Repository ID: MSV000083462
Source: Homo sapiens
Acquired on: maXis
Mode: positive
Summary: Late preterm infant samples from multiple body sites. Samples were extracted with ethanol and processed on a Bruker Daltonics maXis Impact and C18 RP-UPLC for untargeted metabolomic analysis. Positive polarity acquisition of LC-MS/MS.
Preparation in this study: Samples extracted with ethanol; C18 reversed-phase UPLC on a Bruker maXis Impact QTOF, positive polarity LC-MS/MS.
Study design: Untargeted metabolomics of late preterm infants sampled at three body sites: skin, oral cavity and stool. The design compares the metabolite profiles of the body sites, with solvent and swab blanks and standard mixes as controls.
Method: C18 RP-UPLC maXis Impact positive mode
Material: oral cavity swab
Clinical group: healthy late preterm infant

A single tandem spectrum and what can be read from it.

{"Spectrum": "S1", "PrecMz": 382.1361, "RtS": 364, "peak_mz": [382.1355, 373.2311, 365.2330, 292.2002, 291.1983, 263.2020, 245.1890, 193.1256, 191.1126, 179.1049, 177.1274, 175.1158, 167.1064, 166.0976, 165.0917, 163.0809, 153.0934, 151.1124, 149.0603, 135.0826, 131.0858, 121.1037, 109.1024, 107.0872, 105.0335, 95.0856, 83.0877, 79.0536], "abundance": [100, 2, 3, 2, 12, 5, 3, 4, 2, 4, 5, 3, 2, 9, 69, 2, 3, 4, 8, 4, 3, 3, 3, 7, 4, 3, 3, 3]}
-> Ranked ion formulas (unconfirmed): C21H18F2N3O2+ (score 0.11, explains 78%).
